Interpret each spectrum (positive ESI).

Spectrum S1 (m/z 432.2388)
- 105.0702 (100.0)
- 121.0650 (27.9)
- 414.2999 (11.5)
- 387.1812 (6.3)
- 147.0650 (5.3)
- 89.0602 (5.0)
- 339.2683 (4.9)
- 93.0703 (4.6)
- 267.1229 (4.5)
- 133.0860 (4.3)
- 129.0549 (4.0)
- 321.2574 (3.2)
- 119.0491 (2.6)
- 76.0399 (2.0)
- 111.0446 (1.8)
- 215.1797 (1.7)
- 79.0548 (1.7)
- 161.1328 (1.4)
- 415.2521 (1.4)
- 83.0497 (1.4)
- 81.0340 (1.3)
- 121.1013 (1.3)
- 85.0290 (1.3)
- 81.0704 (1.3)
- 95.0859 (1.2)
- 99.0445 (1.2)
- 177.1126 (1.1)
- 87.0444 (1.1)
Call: Tentative formulas, best first: C24H34NO6+ (score 0.70, explains 82%). Assuming C24H34NO6+: fragments: 387.1812 C22H27O6+, 267.1229 C14H19O5+, 147.0650 C6H11O4+, 121.0650 C8H9O+, 105.0702 C8H9+, 93.0703 C7H9+. Retention time: 6.1 min.

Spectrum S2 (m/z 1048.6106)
- 462.2673 (100.0)
- 337.2525 (41.8)
- 480.2777 (32.1)
- 319.2416 (20.2)
- 498.2891 (18.9)
- 126.0223 (11.6) C2H8NO3S+
- 227.1429 (7.7) C16H19O+
- 209.1323 (7.2)
- 516.3004 (7.0)
- 208.0639 (4.3) C7H14NO4S+
- 199.1483 (3.5)
- 213.1636 (2.9)
- 480.2126 (2.6)
- 227.1785 (2.0)
- 159.1173 (2.0)
- 126.0309 (1.9)
- 131.0864 (1.8)
- 825.6329 (1.8)
- 480.8231 (1.7)
- 241.1968 (1.7)
- 661.5338 (1.7)
- 143.9187 (1.6)
- 195.1853 (1.5)
- 281.0786 (1.5)
- 253.2653 (1.5)
- 169.0303 (1.4)
- 388.7036 (1.4)
- 157.9059 (1.4)
Call: Tentative composition C52H94N3O14S2+. Another ion of the same compound would help confirm this. Retention time: 6.1 min.

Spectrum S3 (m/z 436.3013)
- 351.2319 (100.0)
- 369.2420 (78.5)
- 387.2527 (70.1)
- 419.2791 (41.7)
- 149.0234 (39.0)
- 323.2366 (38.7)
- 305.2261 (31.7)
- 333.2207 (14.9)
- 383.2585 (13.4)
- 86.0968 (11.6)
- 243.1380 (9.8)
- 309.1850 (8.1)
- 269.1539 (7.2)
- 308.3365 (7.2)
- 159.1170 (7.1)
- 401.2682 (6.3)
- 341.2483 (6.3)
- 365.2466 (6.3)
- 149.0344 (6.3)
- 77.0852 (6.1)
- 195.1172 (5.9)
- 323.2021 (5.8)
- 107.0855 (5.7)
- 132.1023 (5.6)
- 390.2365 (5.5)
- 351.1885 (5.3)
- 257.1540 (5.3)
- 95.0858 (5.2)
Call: Small ions: 159.1170 C12H15+, 132.1023 C6H14NO2+, 107.0855 C8H11+, 95.0858 C7H11+, 86.0968 C5H12N+. Retention time: 6.2 min.

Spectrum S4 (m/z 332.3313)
- 332.3311 (100.0) C23H42N+ precursor
- 91.0547 (35.2) C7H7+
- 240.2684 (22.0) C16H34N+ loss of C7H8
- 251.2007 (4.6)
- 201.1635 (3.6)
- 173.1291 (3.2)
- 219.1747 (3.2)
- 86.0969 (2.8) C5H12N+
- 81.0704 (2.3) C6H9+
- 237.1849 (2.3)
- 95.0859 (2.2) C7H11+
- 135.1165 (1.9) C10H15+
- 149.0601 (1.9)
- 109.1015 (1.8) C8H13+
- 132.1019 (1.7)
- 265.1795 (1.7)
- 297.2053 (1.6)
- 128.1069 (1.6)
- 119.0857 (1.5) C9H11+
- 156.1019 (1.0)
- 139.0751 (0.9)
- 291.1556 (0.9)
- 153.0907 (0.8)
- 121.1016 (0.8)
- 201.1233 (0.8)
- 203.1793 (0.8)
- 247.1697 (0.8)
- 125.0959 (0.8)
Call: Likely Benzyl-dimethyl-tetradecylammonium, CCCCCCCCCCCCCC[N+](C)(C)Cc1ccccc1 or a close isomer (C23H42N, [M]+). Class: Benzene and substituted derivatives. Retention time: 6.2 min.
Ranked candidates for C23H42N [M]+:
89% Benzyl-dimethyl-tetradecylammonium, CCCCCCCCCCCCCC[N+](C)(C)Cc1ccccc1
11% none of these

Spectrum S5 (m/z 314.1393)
- 268.0966 (100.0) C16H14NO3+ loss of C2H6O
- 286.1073 (36.9) C16H16NO4+ loss of C2H4
- 159.0804 (19.2) C11H11O+
- 279.1381 (5.6)
- 131.0856 (2.7)
- 105.0703 (2.3)
- 297.1445 (2.1)
- 314.1395 (2.0) C18H20NO4+ precursor
- 212.1061 (1.6)
- 133.0650 (1.5)
- 279.2310 (1.2)
- 147.0800 (1.2)
- 251.1420 (1.2)
- 184.1116 (1.1)
Call: Likely Coumarin 314, CCOC(=O)c1cc2cc3c4c(c2oc1=O)CCCN4CCC3 (C18H19NO4, [M+H]+). Class: Coumarins and derivatives. Retention time: 6.3 min.
Ranked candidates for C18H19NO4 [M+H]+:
88% Coumarin 314, CCOC(=O)c1cc2cc3c4c(c2oc1=O)CCCN4CCC3
12% none of these

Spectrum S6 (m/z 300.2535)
- 89.0602 (100.0)
- 133.0859 (64.0)
- 283.1768 (48.7)
- 265.2171 (27.8) C17H29O2+ loss of H2O + NH3
- 177.1129 (22.8)
- 265.1804 (19.3)
- 209.1180 (16.7)
- 237.1850 (13.3) C15H25O2+ loss of C2H9NO
- 109.1019 (12.4) C8H13+
- 86.0972 (12.0) C5H12N+
- 83.0862 (10.7) C6H11+
- 95.0861 (10.4) C7H11+
- 123.1172 (9.6) C9H15+
- 247.1691 (8.6)
- 135.1178 (7.7) C10H15+
- 283.1981 (7.4)
- 103.0397 (7.2) C4H7O3+
- 151.1480 (6.1) C11H19+
- 78.0446 (5.5)
Call: Tentative composition C17H34NO3+. Retention time: 6.3 min.

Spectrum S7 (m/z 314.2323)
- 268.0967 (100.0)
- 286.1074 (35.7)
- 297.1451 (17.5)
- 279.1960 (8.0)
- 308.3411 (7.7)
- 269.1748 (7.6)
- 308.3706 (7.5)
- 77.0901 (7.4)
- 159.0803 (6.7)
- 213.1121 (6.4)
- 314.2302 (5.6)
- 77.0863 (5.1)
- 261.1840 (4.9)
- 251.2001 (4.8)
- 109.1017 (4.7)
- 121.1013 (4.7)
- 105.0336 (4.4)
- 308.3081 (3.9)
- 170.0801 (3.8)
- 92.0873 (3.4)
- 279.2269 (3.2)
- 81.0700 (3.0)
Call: Tentative composition C17H32NO4+. Much of the strong signal is not assigned to this ion. Retention time: 6.4 min.

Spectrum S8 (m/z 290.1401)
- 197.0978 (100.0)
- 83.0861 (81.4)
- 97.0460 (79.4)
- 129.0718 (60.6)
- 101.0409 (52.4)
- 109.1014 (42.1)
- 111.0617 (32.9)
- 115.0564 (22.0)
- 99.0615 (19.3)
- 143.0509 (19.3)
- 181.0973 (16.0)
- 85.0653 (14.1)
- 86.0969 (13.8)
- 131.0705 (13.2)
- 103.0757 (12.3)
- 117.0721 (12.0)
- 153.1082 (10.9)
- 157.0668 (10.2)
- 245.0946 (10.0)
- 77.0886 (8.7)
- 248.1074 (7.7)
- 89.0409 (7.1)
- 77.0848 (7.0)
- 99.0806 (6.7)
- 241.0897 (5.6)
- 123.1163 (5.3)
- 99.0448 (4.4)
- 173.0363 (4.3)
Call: Small ions: 131.0705 C6H11O3+, 123.1163 C9H15+, 109.1014 C8H13+, 103.0757 C5H11O2+, 99.0806 C6H11O+, 86.0969 C5H12N+, 85.0653 C5H9O+, 83.0861 C6H11+. Retention time: 6.4 min.

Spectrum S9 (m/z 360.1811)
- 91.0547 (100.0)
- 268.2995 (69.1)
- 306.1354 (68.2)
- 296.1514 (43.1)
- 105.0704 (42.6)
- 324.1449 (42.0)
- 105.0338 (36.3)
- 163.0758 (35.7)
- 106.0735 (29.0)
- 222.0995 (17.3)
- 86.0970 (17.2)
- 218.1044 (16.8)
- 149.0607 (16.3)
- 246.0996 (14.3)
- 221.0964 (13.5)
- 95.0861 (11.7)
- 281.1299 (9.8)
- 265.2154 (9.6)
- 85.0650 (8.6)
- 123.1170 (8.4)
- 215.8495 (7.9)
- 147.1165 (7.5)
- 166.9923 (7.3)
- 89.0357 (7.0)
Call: Small ions: 147.1165 C11H15+, 123.1170 C9H15+, 105.0704 C8H9+, 95.0861 C7H11+, 91.0547 C7H7+, 86.0970 C5H12N+, 85.0650 C5H9O+. Commonly read as 91.0547 (benzyl or tropylium), 86.0970 (leucine or isoleucine immonium), though other structures fit. Retention time: 6.4 min.

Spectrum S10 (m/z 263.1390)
- 263.1391 (100.0) C14H19N2O3+ precursor
- 120.0807 (10.8) C8H10N+
- 218.0921 (7.5)
- 217.1327 (6.6) C13H17N2O+ loss of CH2O2
- 116.0707 (6.6) C5H10NO2+
- 77.0851 (6.0)
- 77.0888 (5.8)
- 166.0864 (5.2) C9H12NO2+ loss of C5H7NO
- 77.0812 (4.5)
- 167.8265 (4.3)
- 91.0552 (3.8) C7H7+
- 87.9389 (3.4)
Call: Likely formula C14H18N2O3 ([M+H]+, ion C14H19N2O3+). Class: Carboxylic acids and derivatives. Retention time: 6.4 min.

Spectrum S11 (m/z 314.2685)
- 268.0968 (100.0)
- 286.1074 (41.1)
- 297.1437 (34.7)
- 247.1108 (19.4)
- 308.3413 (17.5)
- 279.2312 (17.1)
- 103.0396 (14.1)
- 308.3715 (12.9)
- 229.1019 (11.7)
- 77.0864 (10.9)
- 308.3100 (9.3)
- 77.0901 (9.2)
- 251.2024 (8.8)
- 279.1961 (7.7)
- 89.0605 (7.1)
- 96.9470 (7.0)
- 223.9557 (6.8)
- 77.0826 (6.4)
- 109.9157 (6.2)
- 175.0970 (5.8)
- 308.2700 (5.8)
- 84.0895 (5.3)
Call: Tentative composition C18H36NO3+. Much of the strong signal is not assigned to this ion. Retention time: 6.5 min.

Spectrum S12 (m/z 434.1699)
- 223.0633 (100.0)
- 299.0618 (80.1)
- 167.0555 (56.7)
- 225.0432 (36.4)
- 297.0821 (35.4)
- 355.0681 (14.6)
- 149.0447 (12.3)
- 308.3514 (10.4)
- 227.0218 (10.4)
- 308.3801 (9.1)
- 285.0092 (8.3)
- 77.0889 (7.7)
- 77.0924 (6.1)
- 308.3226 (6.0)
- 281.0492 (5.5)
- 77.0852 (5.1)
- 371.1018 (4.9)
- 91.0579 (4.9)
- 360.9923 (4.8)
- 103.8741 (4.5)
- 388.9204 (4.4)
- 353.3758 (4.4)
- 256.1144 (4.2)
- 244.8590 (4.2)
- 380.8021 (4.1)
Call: Reads as siloxane background ion. Retention time: 6.7 min.

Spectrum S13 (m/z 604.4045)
- 103.0393 (100.0) C4H7O3+
- 87.0445 (54.0) C4H7O2+
- 291.2318 (30.3) C19H31O2+
- 89.0602 (19.8) C4H9O2+
- 247.2054 (18.0) C17H27O+
- 85.1016 (17.5) C6H13+
- 175.0961 (17.3) C8H15O4+
- 121.0648 (17.2) C8H9O+
- 131.0702 (16.1) C6H11O3+
- 165.0911 (14.0) C10H13O2+
- 133.0857 (13.6) C6H13O3+
- 177.1272 (10.1) C12H17O+
- 308.3589 (9.9)
- 147.0650 (9.9) C6H11O4+
- 209.1174 (9.0) C12H17O3+
- 147.0806 (8.7) C10H11O+
- 263.1652 (8.6) C16H23O3+
- 77.0909 (7.0)
- 308.3298 (6.9) C21H42N+
- 149.0964 (6.7) C10H13O+
- 235.1169 (6.7) C10H19O6+
- 604.4062 (6.3) C31H58NO10+ precursor
- 163.1111 (6.0) C11H15O+
- 191.0914 (5.5) C8H15O5+
- 207.1007 (5.1) C12H15O3+
- 207.1201 (4.5)
- 565.9906 (4.5)
- 223.1324 (4.3) C13H19O3+
Call: [M+NH4]+ of C31H54O10; a weak lead is CCCCCCCCCc1ccc(OCCOCCOCCOCCOCCOCCOCCOCC(=O)O)cc1 or something close to it. Class: Phenol ethers. Retention time: 6.7 min.
Ranked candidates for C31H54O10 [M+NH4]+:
39% CCCCCCCCCc1ccc(OCCOCCOCCOCCOCCOCCOCCOCC(=O)O)cc1
5% CCC(C)CCC(CC)c1ccc(OCCOCCOCCOCCOCCOCCOCCOCC(=O)O)cc1
3% CCCCCCC(C)(C)c1ccc(OCCOCCOCCOCCOCCOCCOCCOCC(=O)O)cc1 (in silico)
53% none of these

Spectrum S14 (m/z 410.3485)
- 89.0603 (100.0)
- 133.0860 (52.8)
- 393.3214 (34.4) C21H45O6+ loss of NH3
- 85.1017 (26.8) C6H13+
- 239.1491 (19.9) C10H23O6+
- 177.1127 (12.7)
- 243.2314 (9.3)
- 308.3624 (6.9)
- 308.3336 (5.9)
- 131.0704 (5.4) C6H11O3+
- 77.0916 (5.0)
- 99.1176 (5.0) C7H15+
- 149.0241 (4.4)
- 77.0844 (3.6)
- 393.2816 (3.4)
- 360.3705 (3.3)
- 271.1128 (3.1)
- 192.9447 (3.0)
Call: [M+NH4]+ of C21H44O6; a weak lead is 2-[2-[2-[2-(2-undecoxyethoxy)ethoxy]ethoxy]ethoxy]ethanol, CCCCCCCCCCCOCCOCCOCCOCCOCCO or something close to it. Class: Organooxygen compounds. Retention time: 6.7 min.
Ranked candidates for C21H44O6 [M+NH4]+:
65% 2-[2-[2-[2-(2-undecoxyethoxy)ethoxy]ethoxy]ethoxy]ethanol, CCCCCCCCCCCOCCOCCOCCOCCOCCO
5% CC(C)CCCCCCCCOCCOCCOCCOCCOCCO
30% none of these

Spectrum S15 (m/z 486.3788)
- 486.3801 (100.0) C27H52NO6+ precursor
- 315.1800 (83.2) C16H27O6+
- 441.3214 (43.7) C25H45O6+ loss of C2H7N
- 89.0602 (39.1)
- 133.0858 (30.8)
- 121.0650 (28.3) C8H9O+
- 165.0909 (23.4) C10H13O2+
- 209.1168 (16.1) C12H17O3+
- 291.2311 (12.1)
- 247.2071 (7.2) C17H27O+
- 214.0660 (7.0)
- 126.0278 (6.5)
- 241.7955 (6.2)
- 276.3081 (6.2)
- 271.1527 (6.2) C14H23O5+
- 117.9304 (5.7)
- 341.4194 (5.7)
Call: Likely formula C27H48O6 ([M+NH4]+, ion C27H52NO6+). Retention time: 6.8 min.

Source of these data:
Organism: Alteromonas
Acquired on: Q Exactive
Medium: iron-free medium
Method: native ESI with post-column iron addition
Genotype: wild type
Extract: PPL SPE, acidified to pH 2
Project: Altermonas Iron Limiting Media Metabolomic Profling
Tags: Altermonas, Petrobactin, Siderophores, Metabolomics
